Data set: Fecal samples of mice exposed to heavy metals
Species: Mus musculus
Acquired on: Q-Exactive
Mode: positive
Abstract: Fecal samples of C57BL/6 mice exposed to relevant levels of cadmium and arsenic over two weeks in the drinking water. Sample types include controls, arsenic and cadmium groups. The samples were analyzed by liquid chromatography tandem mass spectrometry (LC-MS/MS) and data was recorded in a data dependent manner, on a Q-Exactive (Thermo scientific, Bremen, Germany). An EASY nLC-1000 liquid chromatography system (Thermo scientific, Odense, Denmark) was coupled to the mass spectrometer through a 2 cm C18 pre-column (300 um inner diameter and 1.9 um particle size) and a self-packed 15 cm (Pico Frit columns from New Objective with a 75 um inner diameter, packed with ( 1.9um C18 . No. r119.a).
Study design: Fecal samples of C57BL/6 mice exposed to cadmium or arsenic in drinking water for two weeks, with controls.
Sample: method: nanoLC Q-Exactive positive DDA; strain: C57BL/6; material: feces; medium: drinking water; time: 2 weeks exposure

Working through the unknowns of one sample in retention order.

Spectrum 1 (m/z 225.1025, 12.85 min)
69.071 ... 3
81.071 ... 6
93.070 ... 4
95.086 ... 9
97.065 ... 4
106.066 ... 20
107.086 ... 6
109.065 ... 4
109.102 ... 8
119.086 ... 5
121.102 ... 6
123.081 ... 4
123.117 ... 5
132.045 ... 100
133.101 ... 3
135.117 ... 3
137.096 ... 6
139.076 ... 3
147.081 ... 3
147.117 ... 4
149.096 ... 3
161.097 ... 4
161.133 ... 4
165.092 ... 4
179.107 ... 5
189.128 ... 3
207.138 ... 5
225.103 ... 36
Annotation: Tentative composition C14H13N2O+. Confidence 0.59.
Fragment ions: 81.071 C6H9+ | 106.066 C7H8N+ | 132.045 C8H6NO+ | 225.103 precursor

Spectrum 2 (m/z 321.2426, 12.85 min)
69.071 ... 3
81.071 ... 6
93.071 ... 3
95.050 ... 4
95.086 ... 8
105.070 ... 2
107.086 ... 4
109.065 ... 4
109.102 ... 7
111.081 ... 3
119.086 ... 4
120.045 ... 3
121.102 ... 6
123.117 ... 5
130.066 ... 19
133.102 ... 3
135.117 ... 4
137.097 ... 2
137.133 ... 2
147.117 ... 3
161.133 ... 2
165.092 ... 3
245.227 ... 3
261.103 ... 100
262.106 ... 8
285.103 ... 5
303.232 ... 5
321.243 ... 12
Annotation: Ion formula C20H33O3+; adduct and structure open. Some main peaks are unassigned, so the spectrum may be mixed.

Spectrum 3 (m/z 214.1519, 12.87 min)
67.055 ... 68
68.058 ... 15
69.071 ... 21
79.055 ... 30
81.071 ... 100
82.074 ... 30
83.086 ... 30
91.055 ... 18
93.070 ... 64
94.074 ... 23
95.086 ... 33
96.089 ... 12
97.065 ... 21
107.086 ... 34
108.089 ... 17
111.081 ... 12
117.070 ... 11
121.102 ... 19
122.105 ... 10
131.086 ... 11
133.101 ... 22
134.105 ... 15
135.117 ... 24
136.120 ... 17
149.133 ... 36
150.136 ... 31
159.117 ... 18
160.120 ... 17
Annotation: Ion formula C12H21O3+; adduct and structure open. The selected precursor is its M+1 isotope peak. Confidence 0.98.

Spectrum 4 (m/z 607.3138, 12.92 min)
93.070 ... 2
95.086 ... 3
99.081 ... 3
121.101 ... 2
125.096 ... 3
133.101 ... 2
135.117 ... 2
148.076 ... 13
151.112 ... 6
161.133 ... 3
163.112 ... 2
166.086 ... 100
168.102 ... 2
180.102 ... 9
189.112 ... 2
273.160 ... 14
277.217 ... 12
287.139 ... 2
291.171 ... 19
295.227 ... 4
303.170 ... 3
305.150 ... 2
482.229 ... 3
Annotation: Tentative composition C33H43N4O7+. Likely class: Tetrapyrroles and derivatives. Confidence 0.88.
Fragment ions: 148.076 C9H10NO+ | 151.112 C10H15O+ | 166.086 C9H12NO2+ | 180.102 C10H14NO2+ | 273.160 C16H21N2O2+ | 277.217 C18H29O2+ | 291.171 C16H23N2O3+ | 295.227 C18H31O3+

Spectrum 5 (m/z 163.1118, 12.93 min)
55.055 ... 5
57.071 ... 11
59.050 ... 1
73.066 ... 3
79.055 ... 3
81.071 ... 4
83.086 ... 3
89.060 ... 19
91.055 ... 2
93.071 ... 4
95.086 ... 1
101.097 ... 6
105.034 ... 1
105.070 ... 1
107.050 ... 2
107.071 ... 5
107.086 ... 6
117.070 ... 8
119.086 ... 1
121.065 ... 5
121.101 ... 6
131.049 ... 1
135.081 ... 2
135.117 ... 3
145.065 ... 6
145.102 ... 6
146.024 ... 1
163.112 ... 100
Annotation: Ion formula C11H15O+; adduct and structure open. Confidence 0.97.
Fragment ions: 55.055 C4H7+ | 57.071 C4H9+ | 59.050 C3H7O+ | 73.066 C4H9O+ | 79.055 C6H7+ | 81.071 C6H9+ | 83.086 C6H11+ | 91.055 C7H7+ | 93.071 C7H9+ | 95.086 C7H11+ | 105.034 C7H5O+ | 105.070 C8H9+ | 107.050 C7H7O+ | 107.086 C8H11+ | 117.070 C9H9+ | 119.086 C9H11+ | 121.065 C8H9O+ | 121.101 C9H13+ | 135.081 C9H11O+ | 135.117 C10H15+ | 145.102 C11H13+ | 163.112 precursor

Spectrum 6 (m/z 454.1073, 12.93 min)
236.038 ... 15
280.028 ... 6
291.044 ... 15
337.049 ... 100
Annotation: Tentative formulas, best first: C22H20N3O6S+, score 0.45. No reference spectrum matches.

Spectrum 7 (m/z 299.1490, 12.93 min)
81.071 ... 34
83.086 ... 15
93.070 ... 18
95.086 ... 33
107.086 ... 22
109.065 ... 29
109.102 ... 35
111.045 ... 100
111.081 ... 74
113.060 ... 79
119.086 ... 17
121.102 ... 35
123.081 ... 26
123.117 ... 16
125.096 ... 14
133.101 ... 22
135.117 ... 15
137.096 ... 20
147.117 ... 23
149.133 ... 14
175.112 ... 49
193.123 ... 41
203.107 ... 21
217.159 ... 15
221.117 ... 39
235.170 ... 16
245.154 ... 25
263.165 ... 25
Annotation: Ion C15H23O6+, likely [M+H]+ of C15H22O6; structure open. Confidence 0.75.
Fragment ions: 81.071 C6H9+ | 83.086 C6H11+ | 93.070 C7H9+ | 95.086 C7H11+ | 107.086 C8H11+ | 109.065 C7H9O+ | 109.102 C8H13+ | 111.045 C6H7O2+ | 111.081 C7H11O+ | 113.060 C6H9O2+ | 119.086 C9H11+ | 121.102 C9H13+ | 123.081 C8H11O+ | 123.117 C9H15+ | 125.096 C8H13O+ | 133.101 C10H13+ | 135.117 C10H15+ | 137.096 C9H13O+ | 147.117 C11H15+ | 149.133 C11H17+ | 175.112 C12H15O+ | 193.123 C12H17O2+ | 203.107 C13H15O2+ | 221.117 C13H17O3+

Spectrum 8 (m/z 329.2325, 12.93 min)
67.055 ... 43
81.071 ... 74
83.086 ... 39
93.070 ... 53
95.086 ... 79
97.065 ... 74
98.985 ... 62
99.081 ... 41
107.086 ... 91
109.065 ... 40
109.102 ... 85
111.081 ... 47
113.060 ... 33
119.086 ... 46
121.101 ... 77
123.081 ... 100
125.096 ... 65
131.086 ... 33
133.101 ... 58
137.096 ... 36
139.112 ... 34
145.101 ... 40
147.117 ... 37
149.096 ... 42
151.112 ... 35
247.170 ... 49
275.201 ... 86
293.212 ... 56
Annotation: Tentative composition C18H33O5+. Confidence 0.81.
Fragment ions: 67.055 C5H7+ | 81.071 C6H9+ | 83.086 C6H11+ | 93.070 C7H9+ | 95.086 C7H11+ | 97.065 C6H9O+ | 99.081 C6H11O+ | 107.086 C8H11+ | 109.065 C7H9O+ | 109.102 C8H13+ | 111.081 C7H11O+ | 113.060 C6H9O2+ | 119.086 C9H11+ | 121.101 C9H13+ | 123.081 C8H11O+ | 125.096 C8H13O+ | 131.086 C10H11+ | 133.101 C10H13+ | 137.096 C9H13O+ | 139.112 C9H15O+ | 145.101 C11H13+ | 147.117 C11H15+ | 149.096 C10H13O+ | 151.112 C10H15O+ | 247.170 C16H23O2+ | 275.201 C18H27O2+ | 293.212 C18H29O3+

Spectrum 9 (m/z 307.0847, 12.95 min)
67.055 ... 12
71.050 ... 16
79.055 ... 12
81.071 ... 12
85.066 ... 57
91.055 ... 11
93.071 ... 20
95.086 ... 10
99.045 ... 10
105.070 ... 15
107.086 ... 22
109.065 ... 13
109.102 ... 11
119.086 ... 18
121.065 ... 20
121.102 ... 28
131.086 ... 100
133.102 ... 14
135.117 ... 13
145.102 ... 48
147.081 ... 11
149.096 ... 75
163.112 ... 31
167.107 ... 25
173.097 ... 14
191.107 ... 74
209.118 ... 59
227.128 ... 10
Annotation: Tentative composition C12H19O7S+. Confidence 0.55.
Fragment ions: 67.055 C5H7+ | 71.050 C4H7O+ | 79.055 C6H7+ | 81.071 C6H9+ | 85.066 C5H9O+ | 91.055 C7H7+ | 93.071 C7H9+ | 95.086 C7H11+ | 99.045 C5H7O2+ | 105.070 C8H9+ | 107.086 C8H11+ | 109.065 C7H9O+ | 109.102 C8H13+ | 119.086 C9H11+ | 121.065 C8H9O+ | 121.102 C9H13+ | 131.086 C10H11+ | 133.102 C10H13+ | 135.117 C10H15+ | 145.102 C11H13+ | 147.081 C10H11O+ | 149.096 C10H13O+ | 163.112 C11H15O+ | 167.107 C10H15O2+ | 209.118 C12H17O3+ | 227.128 C12H19O4+
Ranked candidates for C12H18O7S [M+H]+: Sulfo jasmonate, O=C(O)CC1CCC(=O)C1CC=CCCOS(=O)(=O)O 24% | CC(C=CCC1C(=O)CCC1CC(=O)O)OS(=O)(=O)O 6% | not listed 70%

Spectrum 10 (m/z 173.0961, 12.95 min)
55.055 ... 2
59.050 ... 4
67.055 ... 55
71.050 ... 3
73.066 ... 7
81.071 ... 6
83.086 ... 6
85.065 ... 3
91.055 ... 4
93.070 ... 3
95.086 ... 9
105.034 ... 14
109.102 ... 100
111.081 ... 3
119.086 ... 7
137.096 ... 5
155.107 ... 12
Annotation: Tentative composition C12H13O+.

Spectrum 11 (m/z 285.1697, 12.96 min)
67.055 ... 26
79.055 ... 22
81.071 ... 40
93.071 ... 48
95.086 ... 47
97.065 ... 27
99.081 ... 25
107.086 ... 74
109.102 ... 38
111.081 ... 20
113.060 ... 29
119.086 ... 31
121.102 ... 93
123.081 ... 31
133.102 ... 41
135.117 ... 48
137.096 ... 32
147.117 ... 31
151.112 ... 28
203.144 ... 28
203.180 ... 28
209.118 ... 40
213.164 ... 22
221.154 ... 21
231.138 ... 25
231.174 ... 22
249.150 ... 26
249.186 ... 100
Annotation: Tentative composition C15H25O5+. Confidence 0.57.
Fragment ions: 67.055 C5H7+ | 79.055 C6H7+ | 81.071 C6H9+ | 93.071 C7H9+ | 95.086 C7H11+ | 97.065 C6H9O+ | 99.081 C6H11O+ | 107.086 C8H11+ | 109.102 C8H13+ | 111.081 C7H11O+ | 113.060 C6H9O2+ | 119.086 C9H11+ | 121.102 C9H13+ | 123.081 C8H11O+ | 133.102 C10H13+ | 135.117 C10H15+ | 137.096 C9H13O+ | 147.117 C11H15+ | 151.112 C10H15O+ | 203.144 C14H19O+ | 209.118 C12H17O3+ | 221.154 C14H21O2+ | 231.138 C15H19O2+ | 249.150 C15H21O3+

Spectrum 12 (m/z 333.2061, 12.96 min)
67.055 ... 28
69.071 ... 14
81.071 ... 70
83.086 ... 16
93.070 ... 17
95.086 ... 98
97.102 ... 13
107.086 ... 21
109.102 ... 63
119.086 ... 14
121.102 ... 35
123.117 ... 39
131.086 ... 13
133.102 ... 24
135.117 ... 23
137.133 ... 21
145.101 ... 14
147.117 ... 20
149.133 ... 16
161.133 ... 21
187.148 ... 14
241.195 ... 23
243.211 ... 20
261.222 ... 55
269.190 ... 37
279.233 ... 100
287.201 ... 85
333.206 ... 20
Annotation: Tentative composition C18H30NaO4+. This ion alone may not settle the call. Confidence 0.86.
Fragment ions: 67.055 C5H7+ | 69.071 C5H9+ | 81.071 C6H9+ | 83.086 C6H11+ | 93.070 C7H9+ | 95.086 C7H11+ | 97.102 C7H13+ | 107.086 C8H11+ | 109.102 C8H13+ | 119.086 C9H11+ | 121.102 C9H13+ | 123.117 C9H15+ | 131.086 C10H11+ | 133.102 C10H13+ | 135.117 C10H15+ | 137.133 C10H17+ | 145.101 C11H13+ | 147.117 C11H15+ | 149.133 C11H17+ | 161.133 C12H17+ | 187.148 C14H19+ | 241.195 C18H25+ | 333.206 precursor

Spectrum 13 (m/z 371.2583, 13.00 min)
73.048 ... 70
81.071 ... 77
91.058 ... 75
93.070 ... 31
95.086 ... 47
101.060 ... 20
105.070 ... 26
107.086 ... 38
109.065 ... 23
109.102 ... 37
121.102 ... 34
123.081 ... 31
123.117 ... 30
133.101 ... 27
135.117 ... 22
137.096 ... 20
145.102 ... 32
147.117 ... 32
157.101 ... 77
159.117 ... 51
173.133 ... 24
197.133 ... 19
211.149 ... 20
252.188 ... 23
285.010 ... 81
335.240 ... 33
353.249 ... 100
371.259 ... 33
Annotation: Ion C24H35O3+, likely [M+H-2H2O]+ of C24H38O5; structure open. Likely class: Steroids and steroid derivatives. Confidence 0.74.
Fragment ions: 81.071 C6H9+ | 93.070 C7H9+ | 95.086 C7H11+ | 101.060 C5H9O2+ | 105.070 C8H9+ | 107.086 C8H11+ | 109.065 C7H9O+ | 109.102 C8H13+ | 121.102 C9H13+ | 123.081 C8H11O+ | 123.117 C9H15+ | 133.101 C10H13+ | 135.117 C10H15+ | 137.096 C9H13O+ | 145.102 C11H13+ | 147.117 C11H15+ | 157.101 C12H13+ | 159.117 C12H15+ | 173.133 C13H17+ | 197.133 C15H17+ | 211.149 C16H19+ | 252.188 C19H24+• | 353.249 C24H33O2+ | 371.259 precursor

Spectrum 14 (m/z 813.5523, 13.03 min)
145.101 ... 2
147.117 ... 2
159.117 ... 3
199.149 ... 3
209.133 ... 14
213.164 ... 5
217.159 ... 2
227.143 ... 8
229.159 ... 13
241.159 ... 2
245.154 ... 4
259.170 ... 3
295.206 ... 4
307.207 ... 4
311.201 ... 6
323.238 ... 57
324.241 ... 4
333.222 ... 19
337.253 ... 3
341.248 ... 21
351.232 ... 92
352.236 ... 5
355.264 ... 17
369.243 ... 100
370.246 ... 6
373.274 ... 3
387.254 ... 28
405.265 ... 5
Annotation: Tentative composition C48H77O10+. Confidence 0.53.
Fragment ions: 209.133 C16H17+ | 213.164 C16H21+ | 227.143 C16H19O+ | 229.159 C16H21O+ | 245.154 C16H21O2+ | 307.207 C22H27O+ | 311.201 C21H27O2+ | 323.238 C23H31O+ | 333.222 C24H29O+ | 341.248 C23H33O2+ | 351.232 C24H31O2+ | 355.264 C24H35O2+ | 369.243 C24H33O3+ | 387.254 C24H35O4+ | 405.265 C24H37O5+

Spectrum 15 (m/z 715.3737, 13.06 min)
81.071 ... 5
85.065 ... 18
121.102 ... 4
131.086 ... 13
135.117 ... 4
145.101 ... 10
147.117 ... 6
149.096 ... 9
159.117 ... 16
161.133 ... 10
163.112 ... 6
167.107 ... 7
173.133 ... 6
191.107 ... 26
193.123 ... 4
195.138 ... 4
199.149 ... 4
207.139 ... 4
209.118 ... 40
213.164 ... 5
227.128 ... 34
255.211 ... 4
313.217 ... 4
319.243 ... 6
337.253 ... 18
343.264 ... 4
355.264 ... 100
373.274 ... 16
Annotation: Tentative formulas, best first: C32H59O17+, score 0.50. Top candidate: [M+H]+ of C32H58O17. Assuming C32H59O17+: peaks explained: 373.274 C24H37O3+, 355.264 C24H35O2+, 337.253 C24H33O+, 319.243 C24H31+, 227.128 C12H19O4+, 213.164 C16H21+, 209.118 C12H17O3+, 193.123 C12H17O2+, 191.107 C12H15O2+, 173.133 C13H17+, 167.107 C10H15O2+, 163.112 C11H15O+, 161.133 C12H17+, 159.117 C12H15+, 149.096 C10H13O+, 147.117 C11H15+, 145.101 C11H13+, 135.117 C10H15+, 131.086 C10H11+, 121.102 C9H13+, 85.065 C5H9O+, 81.071 C6H9+. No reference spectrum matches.

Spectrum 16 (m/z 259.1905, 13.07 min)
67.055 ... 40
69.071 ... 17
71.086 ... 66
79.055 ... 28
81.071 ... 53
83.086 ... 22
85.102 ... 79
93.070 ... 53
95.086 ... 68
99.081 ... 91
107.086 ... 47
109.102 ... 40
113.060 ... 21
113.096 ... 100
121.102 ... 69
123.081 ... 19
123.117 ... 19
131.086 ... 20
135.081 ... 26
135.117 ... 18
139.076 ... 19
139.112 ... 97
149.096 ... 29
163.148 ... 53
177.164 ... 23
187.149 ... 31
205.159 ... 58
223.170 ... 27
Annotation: Tentatively the lipid FA 14:1;O2 (C14H26O4, [M+H]+). Confidence 0.51.
Fragment ions: 67.055 C5H7+ | 69.071 C5H9+ | 71.086 C5H11+ | 79.055 C6H7+ | 81.071 C6H9+ | 83.086 C6H11+ | 85.102 C6H13+ | 93.070 C7H9+ | 95.086 C7H11+ | 99.081 C6H11O+ | 107.086 C8H11+ | 109.102 C8H13+ | 113.060 C6H9O2+ | 113.096 C7H13O+ | 121.102 C9H13+ | 123.081 C8H11O+ | 123.117 C9H15+ | 131.086 C10H11+ | 135.081 C9H11O+ | 135.117 C10H15+ | 139.076 C8H11O2+ | 139.112 C9H15O+ | 163.148 C12H19+ | 177.164 C13H21+ | 187.149 C14H19+ | 205.159 C14H21O+ | 223.170 C14H23O2+

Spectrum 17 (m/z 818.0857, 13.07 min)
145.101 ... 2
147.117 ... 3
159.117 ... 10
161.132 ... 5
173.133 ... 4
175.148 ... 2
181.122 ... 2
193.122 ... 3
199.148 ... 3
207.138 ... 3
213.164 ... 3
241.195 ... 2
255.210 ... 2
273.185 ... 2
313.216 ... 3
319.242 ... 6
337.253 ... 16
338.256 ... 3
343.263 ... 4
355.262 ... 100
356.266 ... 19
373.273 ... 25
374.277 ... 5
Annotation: Small ions: 161.132 C12H17+, 159.117 C12H15+. Formula: undetermined. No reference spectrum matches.

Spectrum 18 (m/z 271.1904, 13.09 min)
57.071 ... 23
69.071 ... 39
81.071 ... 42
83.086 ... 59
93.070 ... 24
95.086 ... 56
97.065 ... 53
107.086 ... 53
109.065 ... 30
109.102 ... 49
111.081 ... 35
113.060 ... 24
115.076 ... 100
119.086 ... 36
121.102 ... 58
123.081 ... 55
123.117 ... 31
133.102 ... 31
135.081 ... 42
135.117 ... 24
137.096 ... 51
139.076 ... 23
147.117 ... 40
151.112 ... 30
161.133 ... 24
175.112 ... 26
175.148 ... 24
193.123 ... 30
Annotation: Ion C15H27O4+, likely [M+H]+ of C15H26O4; structure open. Confidence 0.73.
Fragment ions: 57.071 C4H9+ | 69.071 C5H9+ | 81.071 C6H9+ | 83.086 C6H11+ | 93.070 C7H9+ | 95.086 C7H11+ | 97.065 C6H9O+ | 107.086 C8H11+ | 109.065 C7H9O+ | 109.102 C8H13+ | 111.081 C7H11O+ | 113.060 C6H9O2+ | 115.076 C6H11O2+ | 119.086 C9H11+ | 121.102 C9H13+ | 123.081 C8H11O+ | 123.117 C9H15+ | 133.102 C10H13+ | 135.081 C9H11O+ | 135.117 C10H15+ | 137.096 C9H13O+ | 139.076 C8H11O2+ | 147.117 C11H15+ | 151.112 C10H15O+ | 161.133 C12H17+ | 175.112 C12H15O+ | 175.148 C13H19+ | 193.123 C12H17O2+

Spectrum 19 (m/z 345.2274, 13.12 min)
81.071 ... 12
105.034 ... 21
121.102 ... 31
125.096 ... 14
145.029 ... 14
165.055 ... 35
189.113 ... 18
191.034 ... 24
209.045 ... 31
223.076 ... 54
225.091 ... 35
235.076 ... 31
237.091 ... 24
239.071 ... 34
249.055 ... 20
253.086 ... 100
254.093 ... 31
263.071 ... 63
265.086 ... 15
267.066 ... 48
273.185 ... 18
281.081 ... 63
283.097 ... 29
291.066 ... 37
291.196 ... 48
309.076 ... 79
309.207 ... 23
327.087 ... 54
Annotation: Ion C18H33O6+, likely [M+H]+ of C18H32O6; structure open. Some main peaks are unassigned, so the spectrum may be mixed.
